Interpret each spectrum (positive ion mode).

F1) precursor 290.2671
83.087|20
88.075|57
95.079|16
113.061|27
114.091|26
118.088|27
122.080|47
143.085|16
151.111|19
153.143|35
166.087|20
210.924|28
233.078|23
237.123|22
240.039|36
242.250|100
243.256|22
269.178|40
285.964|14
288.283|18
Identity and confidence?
Small ions: 122.080 C4H12NO3+, 88.075 C4H10NO+, 83.087 C6H11+. It comes off at 282 s.

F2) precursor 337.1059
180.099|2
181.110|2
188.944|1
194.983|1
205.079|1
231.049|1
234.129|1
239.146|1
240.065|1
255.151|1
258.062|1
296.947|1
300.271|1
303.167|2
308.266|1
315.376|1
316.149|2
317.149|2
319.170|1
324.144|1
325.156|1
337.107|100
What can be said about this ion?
Ion formula probably C18H18NaO5+. Another ion of the same compound would help confirm this. It comes off at 283 s.

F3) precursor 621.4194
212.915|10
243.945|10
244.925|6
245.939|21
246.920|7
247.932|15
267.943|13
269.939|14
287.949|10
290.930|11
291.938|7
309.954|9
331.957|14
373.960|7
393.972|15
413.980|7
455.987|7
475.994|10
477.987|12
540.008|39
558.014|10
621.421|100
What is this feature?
Ion formula C30H62NaO11+; adduct and structure open. Another ion of the same compound would help confirm this. Much of the strong signal is not assigned to this ion. It comes off at 290 s.

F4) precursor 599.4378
101.084|7
115.070|7
117.091|100 [C6H13O2+]
157.122|6 [C9H17O2+]
165.042|6
175.134|59 [C9H19O3+]
176.131|6
233.176|48 [C12H25O4+]
243.114|6
291.216|13 [C15H31O5+]
295.213|6 [C14H31O6+]
327.176|6
341.313|6
349.255|9
367.279|7
407.304|7
422.112|7
425.305|9
450.138|6
556.501|8
580.666|7
599.442|22 [precursor]
Best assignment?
Tentatively PPG (10), CC(O)COC(C)COC(C)COC(C)COC(C)COC(C)COC(C)COC(C)COC(C)COC(C)CO (C30H62O11, [M+H]+). Class: Organooxygen compounds. Estimated probability 0.51. It comes off at 291 s.
Chance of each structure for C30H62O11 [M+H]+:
  PPG (10), CC(O)COC(C)COC(C)COC(C)COC(C)COC(C)COC(C)COC(C)COC(C)COC(C)CO 51%
  CC(O)COC(C)COC(C)COC(C)COC(C)COCC(C)OCC(C)OCC(C)OCC(C)OCC(C)O 17%
  other 32%

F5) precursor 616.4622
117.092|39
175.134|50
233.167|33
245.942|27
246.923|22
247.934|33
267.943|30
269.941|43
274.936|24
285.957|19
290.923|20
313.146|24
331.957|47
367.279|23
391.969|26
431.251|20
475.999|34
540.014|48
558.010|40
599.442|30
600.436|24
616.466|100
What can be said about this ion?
Ion formula C30H66NO11+; adduct and structure open. This scan alone may not settle the call. Much of the strong signal is not assigned to this ion. It comes off at 292 s.

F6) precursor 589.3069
164.074|5
164.928|4
180.101|5
220.957|3
224.129|3
235.755|3
284.149|3
297.264|3
303.175|3
343.097|3
343.168|100
344.142|4
344.171|23
346.191|6 [C22H24N3O+]
377.077|3
405.211|5 [C20H29N4O5+]
464.215|9 [C26H30N3O5+]
465.219|7 [C30H29N2O3+]
466.241|8 [C31H32NO3+]
467.246|7
587.282|7
589.312|14
What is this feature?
Ion C33H41N4O6+, likely [M+H]+ of C33H40N4O6; structure open. Class: Tetrapyrroles and derivatives. This scan alone may not settle the call. Estimated probability 0.81. It comes off at 305 s.
Chance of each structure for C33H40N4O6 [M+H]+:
  C=CC1=C(C)C(CC2=NC(=Cc3[nH]c(CC4NC(=O)C(C)=C4CC)c(C)c3CCC(=O)O)C(CCC(=O)O)=C2C)NC1=O 33%
  other 67%

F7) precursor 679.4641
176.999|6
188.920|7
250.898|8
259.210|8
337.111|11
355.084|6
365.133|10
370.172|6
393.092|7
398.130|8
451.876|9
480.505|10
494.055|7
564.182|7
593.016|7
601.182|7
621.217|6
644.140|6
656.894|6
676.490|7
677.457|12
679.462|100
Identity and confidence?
Ion formula probably C33H68NaO12+. Another ion of the same compound would help confirm this. It comes off at 306 s.

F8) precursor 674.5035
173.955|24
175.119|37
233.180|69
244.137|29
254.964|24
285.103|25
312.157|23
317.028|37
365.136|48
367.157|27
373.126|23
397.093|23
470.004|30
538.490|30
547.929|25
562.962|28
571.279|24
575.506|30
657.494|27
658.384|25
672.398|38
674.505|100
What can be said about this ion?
Ion formula probably C33H72NO12+. This scan alone may not settle the call. Much of the strong signal is not assigned to this ion. It comes off at 307 s.

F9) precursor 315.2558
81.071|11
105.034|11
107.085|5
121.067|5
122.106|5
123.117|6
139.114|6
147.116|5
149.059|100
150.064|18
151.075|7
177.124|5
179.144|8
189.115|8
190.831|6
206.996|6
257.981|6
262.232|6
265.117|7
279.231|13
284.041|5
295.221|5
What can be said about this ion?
Ion formula probably C18H35O4+. This scan alone may not settle the call. It comes off at 310 s.

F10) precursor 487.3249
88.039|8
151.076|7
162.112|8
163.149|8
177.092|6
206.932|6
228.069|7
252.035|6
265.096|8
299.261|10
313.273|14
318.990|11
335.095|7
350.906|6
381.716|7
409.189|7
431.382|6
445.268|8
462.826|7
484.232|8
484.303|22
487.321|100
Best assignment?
Small ions: 163.149 C12H19+, 88.039 C3H6NO2+. It comes off at 310 s.

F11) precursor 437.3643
109.104|10
111.117|13 [C8H15+]
115.076|11 [C6H11O2+]
121.104|10
133.103|9
135.118|10 [C10H15+]
147.114|12
159.115|9
201.156|11
215.180|23 [C16H23+]
241.201|9
255.210|27
256.210|10
286.263|9
301.253|9
337.102|11
365.336|15
383.293|9
383.333|100 [C27H43O+ (3 H2O lost)]
401.260|10
401.341|68 [C27H45O2+ (2 H2O lost)]
402.345|10
What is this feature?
Ion formula probably C27H49O4+. Estimated probability 0.90. It comes off at 310 s.
Chance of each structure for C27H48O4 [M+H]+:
  5beta-cholestane-3alpha,7alpha,12alpha,26-tetrol, CC(CO)CCCC(C)C1CCC2C3C(O)CC4CC(O)CCC4(C)C3CC(O)C12C 11%
  other 89%

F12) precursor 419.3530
81.070|8 [C6H9+]
85.066|8 [C5H9O+]
97.105|6
159.120|11
161.131|7 [C12H17+]
164.154|6
189.159|5
203.183|5
216.182|8
218.203|7
219.178|6
255.213|11
257.235|6
283.243|6
284.236|6
297.263|5
365.323|11 [C27H41+ (3 H2O lost)]
383.332|100 [C27H43O+ (2 H2O lost)]
384.338|19
401.340|55 [C27H45O2+ (H2O lost)]
402.344|14
417.246|6
Which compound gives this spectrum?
Ion C27H47O3+, likely [M+H]+ of C27H46O3; structure open. Estimated probability 0.79. It comes off at 311 s.
Chance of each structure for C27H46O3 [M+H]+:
  24S,25-dihydroxycholesterol, CC(CCC(O)C(C)(C)O)C1CCC2C3CC=C4CC(O)CCC4(C)C3CCC12C 10%
  Secosterol-B, CC(C)CCCC(C)C1CCC2C3C(CCC12C)C1(C)CCC(O)CC1(O)C3C=O 5%
  other 85%

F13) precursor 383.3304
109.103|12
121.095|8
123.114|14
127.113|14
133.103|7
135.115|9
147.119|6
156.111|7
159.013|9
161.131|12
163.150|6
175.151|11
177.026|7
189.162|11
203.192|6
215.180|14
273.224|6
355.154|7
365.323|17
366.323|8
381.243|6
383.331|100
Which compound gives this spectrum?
Ion formula probably C27H43O+. This scan alone may not settle the call. It comes off at 319 s.

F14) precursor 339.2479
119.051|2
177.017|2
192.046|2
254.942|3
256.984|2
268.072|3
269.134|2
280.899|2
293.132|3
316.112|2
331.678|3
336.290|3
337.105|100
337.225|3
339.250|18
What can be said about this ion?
Ion formula probably C18H36NaO4+. This scan alone may not settle the call. Much of the strong signal is not assigned to this ion. It comes off at 321 s.

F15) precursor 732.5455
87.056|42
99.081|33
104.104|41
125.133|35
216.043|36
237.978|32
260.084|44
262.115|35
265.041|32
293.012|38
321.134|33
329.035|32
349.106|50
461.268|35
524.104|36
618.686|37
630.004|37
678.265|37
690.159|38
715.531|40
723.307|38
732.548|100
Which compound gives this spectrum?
Ion formula probably C36H78NO13+. This scan alone may not settle the call. It comes off at 323 s.

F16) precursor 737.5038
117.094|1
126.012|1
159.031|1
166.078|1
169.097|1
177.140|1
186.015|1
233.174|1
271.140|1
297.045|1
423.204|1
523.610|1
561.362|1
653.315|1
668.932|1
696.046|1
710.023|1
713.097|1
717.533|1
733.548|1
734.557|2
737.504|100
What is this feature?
Ion formula probably C36H74NaO13+. Another ion of the same compound would help confirm this. It comes off at 324 s.

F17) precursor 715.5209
101.097|6 [C6H13O+]
117.091|100 [C6H13O2+]
118.094|9
175.135|70
176.132|8
233.174|48 [C12H25O4+]
234.175|8
265.052|5
291.217|31 [C15H31O5+]
340.260|5
349.250|6
365.134|7
386.861|6
408.309|7
466.339|7
492.266|6
583.791|10
597.816|6
657.477|6 [C33H69O12+ (C3H6O lost)]
671.026|7
681.009|5
715.522|18 [precursor]
Which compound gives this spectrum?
Likely PPG (12), CC(O)COC(C)COC(C)COC(C)COC(C)COC(C)COC(C)COC(C)COC(C)COC(C)COC(C)COC(C)CO (C36H74O13, [M+H]+). This scan alone may not settle the call. Estimated probability 0.73. It comes off at 326 s.
Chance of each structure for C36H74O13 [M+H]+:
  PPG (12), CC(O)COC(C)COC(C)COC(C)COC(C)COC(C)COC(C)COC(C)COC(C)COC(C)COC(C)COC(C)CO 73%
  other 27%

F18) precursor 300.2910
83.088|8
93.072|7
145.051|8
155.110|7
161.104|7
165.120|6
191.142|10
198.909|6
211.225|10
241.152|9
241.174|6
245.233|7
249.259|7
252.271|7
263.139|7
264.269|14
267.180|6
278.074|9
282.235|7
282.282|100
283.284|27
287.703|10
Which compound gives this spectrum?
Ion formula C18H38NO2+; adduct and structure open. It comes off at 326 s.

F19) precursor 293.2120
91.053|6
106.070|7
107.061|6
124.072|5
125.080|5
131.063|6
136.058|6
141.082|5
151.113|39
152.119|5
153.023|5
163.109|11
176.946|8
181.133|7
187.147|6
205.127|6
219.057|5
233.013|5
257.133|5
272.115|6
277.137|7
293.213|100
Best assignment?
Ion formula probably C18H29O3+. It comes off at 330 s.

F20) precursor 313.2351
105.037|6
109.105|4
114.923|5
149.061|77 [C9H9O2+]
178.084|4
181.064|5
187.108|4
200.162|5
210.197|4
211.114|6
211.143|6
232.118|4
261.049|5
262.130|6
274.161|4
276.209|7
289.146|8
293.215|35
294.226|6
296.224|4
304.754|5
313.235|100 [precursor]
Annotation?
Ion formula probably C18H33O4+. This scan alone may not settle the call. Estimated probability 0.82. It comes off at 331 s.

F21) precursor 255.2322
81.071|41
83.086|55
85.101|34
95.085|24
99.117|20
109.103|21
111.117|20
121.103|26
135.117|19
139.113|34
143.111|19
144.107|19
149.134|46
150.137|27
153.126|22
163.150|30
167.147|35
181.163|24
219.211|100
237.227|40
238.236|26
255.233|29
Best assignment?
Ion C16H31O2+, likely [M+H]+ of C16H30O2; structure open. It comes off at 339 s.

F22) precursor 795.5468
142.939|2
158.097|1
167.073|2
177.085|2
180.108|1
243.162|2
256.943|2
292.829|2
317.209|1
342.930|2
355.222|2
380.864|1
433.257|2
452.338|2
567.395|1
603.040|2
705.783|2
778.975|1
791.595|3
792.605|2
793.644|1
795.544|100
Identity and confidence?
Ion formula probably C39H80NaO14+. Another ion of the same compound would help confirm this. It comes off at 341 s.

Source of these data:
Sample origin: Homo sapiens
Mass spectrometer: impact
Preparation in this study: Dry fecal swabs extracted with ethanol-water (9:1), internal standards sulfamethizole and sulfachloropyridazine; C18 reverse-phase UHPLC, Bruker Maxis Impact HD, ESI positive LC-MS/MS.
Time: day 24
Clinical group: healthy
Material: feces
Method: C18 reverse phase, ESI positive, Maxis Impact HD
Extract: ethanol-water (9:1)
Data set: Malawi Legume Study
Repository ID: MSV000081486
